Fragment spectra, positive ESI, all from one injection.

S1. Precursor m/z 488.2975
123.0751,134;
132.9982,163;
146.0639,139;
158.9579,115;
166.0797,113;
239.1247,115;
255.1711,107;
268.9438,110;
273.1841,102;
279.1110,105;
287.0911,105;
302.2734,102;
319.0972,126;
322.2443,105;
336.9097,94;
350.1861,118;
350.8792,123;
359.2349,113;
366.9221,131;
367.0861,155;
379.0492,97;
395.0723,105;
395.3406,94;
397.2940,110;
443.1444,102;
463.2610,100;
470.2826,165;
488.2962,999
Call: Tentative composition C26H43NNaO6+. This ion alone may not settle the call. RT = 294 s

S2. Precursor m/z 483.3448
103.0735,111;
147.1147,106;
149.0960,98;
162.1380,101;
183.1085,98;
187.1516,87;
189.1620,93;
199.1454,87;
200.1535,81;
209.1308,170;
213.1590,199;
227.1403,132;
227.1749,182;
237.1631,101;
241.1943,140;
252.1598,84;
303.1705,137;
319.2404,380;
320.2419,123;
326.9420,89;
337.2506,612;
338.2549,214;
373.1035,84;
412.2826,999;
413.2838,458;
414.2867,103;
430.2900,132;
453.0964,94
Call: Peaks explained: 412.2826 C26H38NO3+, 227.1749 C12H23N2O2+, 213.1590 C11H21N2O2+. Likely glycocholic acid, CC(CCC(=O)NCC(=O)O)C1CCC2C3C(O)CC4CC(O)CCC4(C)C3CC(O)C12C or a close isomer (C26H43NO6, [M+NH4]+). Confidence 0.75. RT = 306 s.
Structure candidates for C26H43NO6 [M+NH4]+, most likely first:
0.07 CC(CCC(=O)NCC(=O)O)C1CCC2C3CC(O)C4CC(O)CCC4(C)C3CC(O)C12C
0.07 glycocholic acid, CC(CCC(=O)NCC(=O)O)C1CCC2C3C(O)CC4CC(O)CCC4(C)C3CC(O)C12C
0.04 CC(CCC(=O)NCOC=O)C1CCC2C3C(O)CC4CC(O)CCC4(C)C3CC(O)C12C
0.04 CC(CCC(=O)NCC(=O)O)C1CCC2C3CC(O)C4C(O)CCCC4(C)C3CC(O)C12C
0.03 CC(CCC(=O)O)C1CCC2C3C(O)CC4CC(OC(=O)CN)CCC4(C)C3CC(O)C12C
0.75 none of these

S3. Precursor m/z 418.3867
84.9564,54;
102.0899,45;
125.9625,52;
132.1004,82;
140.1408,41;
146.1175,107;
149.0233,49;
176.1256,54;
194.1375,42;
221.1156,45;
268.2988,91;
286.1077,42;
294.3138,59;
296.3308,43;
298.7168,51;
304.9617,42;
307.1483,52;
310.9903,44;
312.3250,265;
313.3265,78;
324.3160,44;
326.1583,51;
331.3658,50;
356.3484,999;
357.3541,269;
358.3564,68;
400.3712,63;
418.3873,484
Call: Fragment formulas: 312.3250 C20H42NO+, 268.2988 C18H38N+, 146.1175 C7H16NO2+, 132.1004 C6H14NO2+. Tentative composition C24H52NO4+. Much of the strong signal is not assigned to this ion. RT = 393 s

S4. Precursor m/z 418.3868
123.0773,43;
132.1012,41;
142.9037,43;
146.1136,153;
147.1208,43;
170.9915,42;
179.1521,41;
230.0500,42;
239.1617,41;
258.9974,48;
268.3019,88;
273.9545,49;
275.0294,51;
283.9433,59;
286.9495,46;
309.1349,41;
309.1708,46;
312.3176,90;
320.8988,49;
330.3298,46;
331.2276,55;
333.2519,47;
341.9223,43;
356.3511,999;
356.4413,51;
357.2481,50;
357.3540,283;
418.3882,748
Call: Tentatively CCCCCCCCCCCCCCCCN(CCOCCO)CCOCCO or a related isomer (C24H51NO4, [M+H]+). Likely class: Organonitrogen compounds. A better scan would help confirm this. Confidence 0.62. RT = 394 s.
Structure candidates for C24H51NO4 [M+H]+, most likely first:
0.62 CCCCCCCCCCCCCCCCN(CCOCCO)CCOCCO
0.38 none of these

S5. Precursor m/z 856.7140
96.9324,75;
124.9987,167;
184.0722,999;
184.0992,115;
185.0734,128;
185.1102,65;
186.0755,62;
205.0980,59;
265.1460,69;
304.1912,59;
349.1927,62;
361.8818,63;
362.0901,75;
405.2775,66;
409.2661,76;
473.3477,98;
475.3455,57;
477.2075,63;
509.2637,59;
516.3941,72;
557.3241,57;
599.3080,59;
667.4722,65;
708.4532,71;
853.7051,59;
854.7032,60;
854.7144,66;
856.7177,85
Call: Fragments: 184.0722 C5H15NO4P+, 124.9987 C2H6O4P+. Tentative composition C50H99NO7P+. Confidence 0.58. RT = 509 s

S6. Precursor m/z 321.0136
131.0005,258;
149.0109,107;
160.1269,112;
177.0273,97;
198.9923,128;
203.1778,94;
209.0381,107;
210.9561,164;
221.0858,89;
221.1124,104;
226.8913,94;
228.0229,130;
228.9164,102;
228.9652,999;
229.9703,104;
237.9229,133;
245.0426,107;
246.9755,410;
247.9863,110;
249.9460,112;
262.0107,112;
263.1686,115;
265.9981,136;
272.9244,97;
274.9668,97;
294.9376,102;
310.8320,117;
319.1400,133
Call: Peaks explained: 246.9755 C4H9O8P2+, 228.9652 C4H7O7P2+. Tentative composition C7H15O10P2+. RT = 818 s

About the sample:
Mass spectrometer: maXis
Setting: coral reef ARMS plate
Material: filtrate of organisms from ARMS plate
Dataset: Indonesian Coral Reef ARMS
Keywords: SILAC, Yeast
